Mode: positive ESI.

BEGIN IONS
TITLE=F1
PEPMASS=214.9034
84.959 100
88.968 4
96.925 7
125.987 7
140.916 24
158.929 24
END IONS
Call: Likely inorganic or metal-containing ion. Confidence 0.80. Retention 0.7 min.

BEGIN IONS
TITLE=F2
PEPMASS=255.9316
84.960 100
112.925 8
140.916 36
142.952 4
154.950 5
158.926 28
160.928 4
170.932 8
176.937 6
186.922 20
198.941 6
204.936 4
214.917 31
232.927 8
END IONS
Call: Likely inorganic or metal-containing ion. Confidence 0.80. Retention 0.7 min.

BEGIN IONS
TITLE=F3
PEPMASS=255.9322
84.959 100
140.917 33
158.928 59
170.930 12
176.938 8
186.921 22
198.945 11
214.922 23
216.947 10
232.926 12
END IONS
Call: Likely inorganic or metal-containing ion. Confidence 0.80. Retention 0.7 min.

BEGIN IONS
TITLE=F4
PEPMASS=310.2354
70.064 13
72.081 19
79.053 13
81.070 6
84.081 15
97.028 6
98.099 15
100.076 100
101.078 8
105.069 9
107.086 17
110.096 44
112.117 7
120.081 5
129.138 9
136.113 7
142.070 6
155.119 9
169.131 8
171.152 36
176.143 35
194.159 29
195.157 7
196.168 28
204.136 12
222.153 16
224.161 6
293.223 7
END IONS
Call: Fragments: 176.143 C12H18N+, 110.096 C7H12N+, 100.076 C5H10NO+. Best ion formula, uncertain: C18H32NO3+. Confidence 0.74. Retention 0.8 min.

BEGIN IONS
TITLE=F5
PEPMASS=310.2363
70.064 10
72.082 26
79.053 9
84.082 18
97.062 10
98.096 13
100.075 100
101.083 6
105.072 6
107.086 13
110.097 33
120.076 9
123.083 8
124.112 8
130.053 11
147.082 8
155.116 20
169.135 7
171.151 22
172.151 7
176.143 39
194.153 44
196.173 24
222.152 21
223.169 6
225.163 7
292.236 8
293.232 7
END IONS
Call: Fragment formulas: 194.153 C12H20NO+, 100.075 C5H10NO+. Best ion formula, uncertain: C18H32NO3+. Confidence 0.74. Retention 0.8 min.

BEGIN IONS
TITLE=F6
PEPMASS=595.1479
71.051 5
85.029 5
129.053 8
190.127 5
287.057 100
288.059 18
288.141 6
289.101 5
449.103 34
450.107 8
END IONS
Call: Likely formula C30H26O13 ([M+H]+, ion C30H27O13+). Likely class: Flavonoids. Confidence 0.72. Retention 5.4 min.
Candidates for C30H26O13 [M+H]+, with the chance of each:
- Tiliroside, O=C(C=Cc1ccc(O)cc1)OCC1OC(Oc2c(-c3ccc(O)cc3)oc3cc(O)cc(O)c3c2=O)C(O)C(O)C1O: 0.10
- buddlenoid A, O=C(C=Cc1ccc(O)cc1)OCC1OC(Oc2cc(O)c3c(=O)c(O)c(-c4ccc(O)cc4)oc3c2)C(O)C(O)C1O: 0.05
- O=C(C=Cc1ccc(O)cc1)OCC1OC(Oc2cc3c(O)cc(=O)cc-3oc2-c2ccc(O)c(O)c2)C(O)C(O)C1O: 0.04
- 7-O-(4-Hydroxycinnamoyl) astragalin, O=C(C=Cc1ccc(O)cc1)Oc1cc(O)c2c(=O)c(OC3OC(CO)C(O)C(O)C3O)c(-c3ccc(O)cc3)oc2c1: 0.03
- something else: 0.78

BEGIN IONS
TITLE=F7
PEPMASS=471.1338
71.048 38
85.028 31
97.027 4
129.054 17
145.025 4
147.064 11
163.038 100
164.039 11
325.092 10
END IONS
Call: Likely metal adduct ion. Confidence 0.58. Retention 5.9 min.

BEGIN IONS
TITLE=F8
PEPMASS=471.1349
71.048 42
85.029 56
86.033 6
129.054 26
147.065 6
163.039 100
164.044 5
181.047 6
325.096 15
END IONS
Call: Likely metal adduct ion. Confidence 0.58. Retention 5.9 min.

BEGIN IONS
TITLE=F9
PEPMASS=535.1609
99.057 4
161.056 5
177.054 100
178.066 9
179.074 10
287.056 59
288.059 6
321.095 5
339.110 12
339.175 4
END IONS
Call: Likely formula C22H30O15 ([M+H]+, ion C22H31O15+). A better scan would help confirm this. Confidence 0.75. Retention 6.7 min.

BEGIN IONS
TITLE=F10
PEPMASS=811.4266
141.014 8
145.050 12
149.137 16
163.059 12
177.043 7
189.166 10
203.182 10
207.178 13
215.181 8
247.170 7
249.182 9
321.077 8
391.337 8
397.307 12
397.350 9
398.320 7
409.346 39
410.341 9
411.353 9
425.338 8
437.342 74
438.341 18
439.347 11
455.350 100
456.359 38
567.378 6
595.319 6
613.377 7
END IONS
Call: Best ion formula, uncertain: C45H63O13+. Confidence 0.54. Retention 9.7 min.

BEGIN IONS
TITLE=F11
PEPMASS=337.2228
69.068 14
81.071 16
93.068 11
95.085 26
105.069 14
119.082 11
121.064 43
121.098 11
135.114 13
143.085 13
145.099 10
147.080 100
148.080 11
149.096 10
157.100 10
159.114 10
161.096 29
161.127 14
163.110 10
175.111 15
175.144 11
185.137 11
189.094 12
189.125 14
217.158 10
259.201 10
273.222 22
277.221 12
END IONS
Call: Best ion formula, uncertain: C17H29N4O3+. This spectrum alone may not be enough to confirm it. Confidence 0.55. Retention 11.5 min.

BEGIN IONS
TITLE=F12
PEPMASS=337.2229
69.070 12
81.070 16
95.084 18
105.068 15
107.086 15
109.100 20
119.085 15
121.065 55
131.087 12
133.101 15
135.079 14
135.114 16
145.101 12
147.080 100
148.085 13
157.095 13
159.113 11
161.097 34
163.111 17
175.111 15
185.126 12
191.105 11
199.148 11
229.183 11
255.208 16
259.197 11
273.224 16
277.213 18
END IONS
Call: Best ion formula, uncertain: C17H29N4O3+. This spectrum alone may not be enough to confirm it. Confidence 0.56. Retention 11.5 min.

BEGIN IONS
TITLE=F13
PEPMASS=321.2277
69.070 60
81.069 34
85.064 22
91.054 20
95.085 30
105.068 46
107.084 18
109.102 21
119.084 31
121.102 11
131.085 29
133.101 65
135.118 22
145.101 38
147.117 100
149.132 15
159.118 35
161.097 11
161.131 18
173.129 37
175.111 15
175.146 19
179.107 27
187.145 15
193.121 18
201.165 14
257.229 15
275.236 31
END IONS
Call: Best ion formula, uncertain: C16H33O6+. This spectrum alone may not be enough to confirm it. Confidence 0.58. Retention 11.7 min.

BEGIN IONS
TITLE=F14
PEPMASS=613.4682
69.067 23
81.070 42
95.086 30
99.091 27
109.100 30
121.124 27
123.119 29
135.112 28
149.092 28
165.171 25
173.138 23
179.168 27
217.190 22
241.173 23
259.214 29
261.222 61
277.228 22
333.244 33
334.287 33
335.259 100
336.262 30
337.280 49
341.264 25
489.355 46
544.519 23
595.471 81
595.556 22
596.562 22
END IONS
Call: Best ion formula, uncertain: C35H65O8+. Retention 23.5 min.

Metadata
Organism or sample type: Eremophila battii
Acquired on: micrOTOF-Q II
Material: leaf extract
Setting: eremean
Phylogenetic clade: h12
Project: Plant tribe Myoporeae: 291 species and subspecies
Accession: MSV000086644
